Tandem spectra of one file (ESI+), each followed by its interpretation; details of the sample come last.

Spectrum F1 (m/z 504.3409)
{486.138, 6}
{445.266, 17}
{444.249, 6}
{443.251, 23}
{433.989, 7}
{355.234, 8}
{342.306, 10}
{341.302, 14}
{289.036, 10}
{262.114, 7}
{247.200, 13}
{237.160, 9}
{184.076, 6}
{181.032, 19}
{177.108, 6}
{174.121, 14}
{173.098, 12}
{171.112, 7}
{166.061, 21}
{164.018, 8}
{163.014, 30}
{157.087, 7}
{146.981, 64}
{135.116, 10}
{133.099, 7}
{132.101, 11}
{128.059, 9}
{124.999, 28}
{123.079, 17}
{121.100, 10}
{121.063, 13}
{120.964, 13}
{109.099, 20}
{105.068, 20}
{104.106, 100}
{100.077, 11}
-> Tentative composition C26H51NO6P+. This ion alone may not settle the call. It comes off at 567 s. Collision energy 38.

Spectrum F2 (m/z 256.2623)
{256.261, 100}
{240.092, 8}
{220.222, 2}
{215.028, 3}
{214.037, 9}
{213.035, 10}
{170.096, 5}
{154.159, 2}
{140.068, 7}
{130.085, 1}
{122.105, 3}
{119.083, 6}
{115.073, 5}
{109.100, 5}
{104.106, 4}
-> Composition C16H34NO+; not identified further. This scan alone may not settle the call. It comes off at 589 s. Collision energy 18.

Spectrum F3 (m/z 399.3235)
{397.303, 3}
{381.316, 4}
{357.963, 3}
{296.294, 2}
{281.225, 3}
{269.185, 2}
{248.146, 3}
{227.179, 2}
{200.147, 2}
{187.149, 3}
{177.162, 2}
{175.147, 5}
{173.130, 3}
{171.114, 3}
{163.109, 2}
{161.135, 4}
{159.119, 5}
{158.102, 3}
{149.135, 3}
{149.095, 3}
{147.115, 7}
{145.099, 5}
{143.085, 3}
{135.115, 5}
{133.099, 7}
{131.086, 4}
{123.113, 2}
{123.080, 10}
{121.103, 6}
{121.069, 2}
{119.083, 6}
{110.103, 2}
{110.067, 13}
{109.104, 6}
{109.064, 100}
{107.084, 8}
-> Tentative formulas, best first: C27H43O2+ (37% of fragment height). Assuming C27H43O2+: main product ions: 175.147 C13H19+, 131.086 C10H11+, 123.080 C8H11O+, 109.064 C7H9O+, 107.084 C8H11+. It comes off at 577 s. Collision energy 29.

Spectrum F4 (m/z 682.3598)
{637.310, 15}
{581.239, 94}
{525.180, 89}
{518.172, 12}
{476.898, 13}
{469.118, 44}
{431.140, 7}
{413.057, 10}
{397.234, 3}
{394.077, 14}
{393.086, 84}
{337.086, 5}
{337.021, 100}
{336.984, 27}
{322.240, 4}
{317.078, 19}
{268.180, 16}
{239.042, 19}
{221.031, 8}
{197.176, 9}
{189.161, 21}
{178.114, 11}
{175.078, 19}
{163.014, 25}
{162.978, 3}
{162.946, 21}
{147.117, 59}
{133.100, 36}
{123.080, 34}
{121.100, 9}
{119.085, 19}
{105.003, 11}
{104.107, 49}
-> Fragments with one fitting formula: 133.100 C10H13+, 121.100 C9H13+, 119.085 C9H11+, 104.107 C5H14NO+. Tentative formulas, best first: C39H51F3N3O2S+ (89% of fragment height). It comes off at 586 s. Collision energy 52.

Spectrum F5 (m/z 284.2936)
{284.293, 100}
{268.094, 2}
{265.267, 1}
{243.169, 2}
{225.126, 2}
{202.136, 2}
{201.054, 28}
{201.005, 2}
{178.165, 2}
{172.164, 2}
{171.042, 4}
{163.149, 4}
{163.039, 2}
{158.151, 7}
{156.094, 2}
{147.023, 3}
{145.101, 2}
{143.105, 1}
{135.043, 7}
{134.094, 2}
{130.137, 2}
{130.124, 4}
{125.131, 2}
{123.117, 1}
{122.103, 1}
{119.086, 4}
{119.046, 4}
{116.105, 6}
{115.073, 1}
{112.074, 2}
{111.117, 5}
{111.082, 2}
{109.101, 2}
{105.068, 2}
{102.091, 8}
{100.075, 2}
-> Tentative composition C18H38NO+. It comes off at 566 s. Collision energy 20.

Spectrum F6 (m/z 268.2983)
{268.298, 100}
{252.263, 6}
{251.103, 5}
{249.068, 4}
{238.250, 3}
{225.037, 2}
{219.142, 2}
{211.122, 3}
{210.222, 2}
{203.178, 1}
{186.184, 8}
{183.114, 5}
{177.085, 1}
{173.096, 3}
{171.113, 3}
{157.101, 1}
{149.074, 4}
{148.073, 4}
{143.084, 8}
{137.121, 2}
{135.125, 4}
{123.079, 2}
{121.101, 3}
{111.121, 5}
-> Tentative composition C18H38N+. This scan alone may not settle the call. It comes off at 580 s. Collision energy 19.

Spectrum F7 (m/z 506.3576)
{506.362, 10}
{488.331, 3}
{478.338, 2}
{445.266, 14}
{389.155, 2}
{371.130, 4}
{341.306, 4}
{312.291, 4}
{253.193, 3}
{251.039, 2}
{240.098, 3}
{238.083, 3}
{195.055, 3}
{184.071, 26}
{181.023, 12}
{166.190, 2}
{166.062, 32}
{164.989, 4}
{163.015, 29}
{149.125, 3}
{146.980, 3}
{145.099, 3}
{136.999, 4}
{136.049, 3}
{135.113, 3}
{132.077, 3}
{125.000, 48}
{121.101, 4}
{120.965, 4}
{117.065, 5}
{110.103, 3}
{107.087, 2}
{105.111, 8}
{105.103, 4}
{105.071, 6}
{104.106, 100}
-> Tentatively the lipid LPC O-18:2 (C26H52NO6P, [M+H]+). (p = 0.56). It comes off at 564 s. Collision energy 38.
Fragment ions: 104.106 = C5H14NO+; 136.999 = C3H6O4P+; 163.015 = C5H8O4P+; 166.062 = C5H13NO3P+

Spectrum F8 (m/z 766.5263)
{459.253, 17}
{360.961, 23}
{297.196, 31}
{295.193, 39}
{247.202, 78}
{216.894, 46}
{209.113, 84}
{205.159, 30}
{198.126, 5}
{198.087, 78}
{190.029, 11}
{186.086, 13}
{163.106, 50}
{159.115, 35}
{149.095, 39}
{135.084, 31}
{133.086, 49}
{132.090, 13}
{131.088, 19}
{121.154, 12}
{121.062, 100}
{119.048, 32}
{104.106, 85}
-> Tentative composition C39H76NO13+. The call may need more than this one scan. Some main peaks are unassigned, so the spectrum may be mixed. It comes off at 561 s. Collision energy 59.

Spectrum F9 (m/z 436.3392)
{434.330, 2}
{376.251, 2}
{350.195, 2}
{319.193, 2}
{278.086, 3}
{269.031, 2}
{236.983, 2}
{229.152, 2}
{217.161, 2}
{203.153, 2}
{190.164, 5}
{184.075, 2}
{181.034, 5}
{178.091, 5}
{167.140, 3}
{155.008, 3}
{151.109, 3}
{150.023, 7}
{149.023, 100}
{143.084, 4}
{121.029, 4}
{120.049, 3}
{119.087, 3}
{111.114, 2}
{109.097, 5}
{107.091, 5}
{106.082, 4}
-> Tentative composition C26H46NO4+. Likely class: Benzene and substituted derivatives. (p = 0.63). It comes off at 590 s. Collision energy 32.
Fragment ions: 143.084 = C11H11+; 149.023 = C8H5O3+

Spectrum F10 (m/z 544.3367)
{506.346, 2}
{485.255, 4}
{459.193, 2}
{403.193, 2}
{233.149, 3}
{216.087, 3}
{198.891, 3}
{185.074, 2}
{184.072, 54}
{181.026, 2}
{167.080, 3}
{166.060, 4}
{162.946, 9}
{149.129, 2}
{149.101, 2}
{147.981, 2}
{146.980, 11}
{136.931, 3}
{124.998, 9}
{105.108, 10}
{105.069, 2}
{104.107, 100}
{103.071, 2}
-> Tentatively the lipid LPC 18:1 (C26H52NO7P, [M+Na]+). This ion alone may not settle the call. (p = 0.56). It comes off at 575 s. Collision energy 41.
Fragment ions: 104.107 = C5H14NO+; 146.980 = C2H5NaO4P+

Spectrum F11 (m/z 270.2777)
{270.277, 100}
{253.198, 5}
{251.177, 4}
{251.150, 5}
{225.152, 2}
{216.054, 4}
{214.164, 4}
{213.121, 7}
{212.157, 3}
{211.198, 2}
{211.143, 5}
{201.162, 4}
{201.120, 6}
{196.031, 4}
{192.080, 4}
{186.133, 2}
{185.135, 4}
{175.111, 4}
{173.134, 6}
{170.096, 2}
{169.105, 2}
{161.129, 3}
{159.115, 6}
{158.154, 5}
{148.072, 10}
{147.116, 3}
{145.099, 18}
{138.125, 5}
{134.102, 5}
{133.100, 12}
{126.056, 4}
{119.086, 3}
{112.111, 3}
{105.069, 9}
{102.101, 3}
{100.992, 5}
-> Tentative composition C17H36NO+. This scan alone may not settle the call. It comes off at 566 s. Collision energy 19.

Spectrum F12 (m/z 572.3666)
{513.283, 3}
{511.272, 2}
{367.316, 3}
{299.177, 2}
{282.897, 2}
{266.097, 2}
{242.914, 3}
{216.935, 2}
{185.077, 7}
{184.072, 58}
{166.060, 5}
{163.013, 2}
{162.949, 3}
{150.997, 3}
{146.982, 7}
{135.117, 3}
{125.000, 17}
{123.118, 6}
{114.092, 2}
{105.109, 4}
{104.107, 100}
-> Probably LPC 20:1, C28H56NO7P, as [M+Na]+. This ion alone may not settle the call. (p = 0.82). It comes off at 580 s. Collision energy 43.
Fragment ions: 104.107 = C5H14NO+; 146.982 = C2H5NaO4P+

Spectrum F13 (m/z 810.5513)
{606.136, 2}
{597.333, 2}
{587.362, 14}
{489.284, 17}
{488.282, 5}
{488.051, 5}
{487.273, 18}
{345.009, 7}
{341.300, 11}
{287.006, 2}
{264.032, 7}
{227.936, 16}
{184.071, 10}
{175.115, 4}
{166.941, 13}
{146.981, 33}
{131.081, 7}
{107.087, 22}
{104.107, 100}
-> Fragments with one fitting formula: 131.081 C5H11N2O2+, 104.107 C5H14NO+. It comes off at 576 s. Collision energy 62.

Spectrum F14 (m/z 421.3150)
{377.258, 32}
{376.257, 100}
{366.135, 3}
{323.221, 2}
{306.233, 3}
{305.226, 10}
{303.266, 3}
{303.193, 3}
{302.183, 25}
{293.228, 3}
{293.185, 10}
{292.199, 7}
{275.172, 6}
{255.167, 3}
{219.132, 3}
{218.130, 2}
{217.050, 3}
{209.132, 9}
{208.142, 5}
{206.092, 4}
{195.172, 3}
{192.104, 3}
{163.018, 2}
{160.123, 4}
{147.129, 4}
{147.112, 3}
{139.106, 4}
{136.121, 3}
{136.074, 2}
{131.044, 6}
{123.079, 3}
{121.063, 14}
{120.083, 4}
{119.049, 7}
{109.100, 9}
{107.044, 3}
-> Precursor loses C2H7N to 376.257. Fragments with one fitting formula: 109.100 C8H13+. It comes off at 568 s. Collision energy 31.

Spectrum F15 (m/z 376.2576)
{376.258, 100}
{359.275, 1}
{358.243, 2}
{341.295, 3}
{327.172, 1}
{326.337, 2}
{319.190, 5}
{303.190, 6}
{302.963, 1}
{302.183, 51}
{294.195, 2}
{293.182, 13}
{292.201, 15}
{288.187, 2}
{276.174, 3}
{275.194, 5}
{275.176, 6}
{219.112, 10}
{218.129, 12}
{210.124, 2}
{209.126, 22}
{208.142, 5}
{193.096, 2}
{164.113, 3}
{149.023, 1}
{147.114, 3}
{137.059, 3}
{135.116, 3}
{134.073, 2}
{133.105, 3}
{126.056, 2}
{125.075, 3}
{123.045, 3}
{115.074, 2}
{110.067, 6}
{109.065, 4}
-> [M+H]+ of C21H33N3O3; best candidate, uncertain: CC(C)(C)C(=O)Nc1cc(NC(=O)C(C)(C)C)cc(NC(=O)C(C)(C)C)c1. This scan alone may not settle the call. (p = 0.62). It comes off at 582 s. Collision energy 28.
Chance of each structure for C21H33N3O3 [M+H]+: CC(C)(C)C(=O)Nc1cc(NC(=O)C(C)(C)C)cc(NC(=O)C(C)(C)C)c1: 0.62; N-[3,5-bis(2-methylbutanoylamino)phenyl]-2-methylbutanamide, CCC(C)C(=O)Nc1cc(NC(=O)C(C)CC)cc(NC(=O)C(C)CC)c1: 0.04; something else: 0.34
Fragment ions: 109.065 = C7H9O+; 135.116 = C10H15+; 137.059 = C8H9O2+; 218.129 = C14H18O2+•; 219.112 = C12H15N2O2+; 276.174 = C20H22N+; 292.201 = C16H26N3O2+; 294.195 = C19H24N3+; 302.183 = C17H24N3O2+; 376.258 = C21H34N3O3+ precursor

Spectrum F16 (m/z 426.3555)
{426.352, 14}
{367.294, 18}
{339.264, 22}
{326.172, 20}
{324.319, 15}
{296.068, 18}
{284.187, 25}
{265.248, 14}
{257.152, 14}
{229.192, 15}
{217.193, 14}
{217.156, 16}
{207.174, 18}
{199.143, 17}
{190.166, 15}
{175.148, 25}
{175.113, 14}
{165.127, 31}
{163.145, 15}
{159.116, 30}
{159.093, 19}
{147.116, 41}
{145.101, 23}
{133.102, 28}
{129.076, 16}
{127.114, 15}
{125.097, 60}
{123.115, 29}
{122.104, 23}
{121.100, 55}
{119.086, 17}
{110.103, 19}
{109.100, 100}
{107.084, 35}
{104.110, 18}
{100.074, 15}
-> Tentative composition C25H48NO4+. This scan alone may not settle the call. It comes off at 570 s. Collision energy 32.

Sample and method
Organism or sample type: Homo sapiens
MS platform: Agilent 6550 QTOF
Clinical group: unexplained infertility
Material: follicular fluid
Method: RPLC positive mode
This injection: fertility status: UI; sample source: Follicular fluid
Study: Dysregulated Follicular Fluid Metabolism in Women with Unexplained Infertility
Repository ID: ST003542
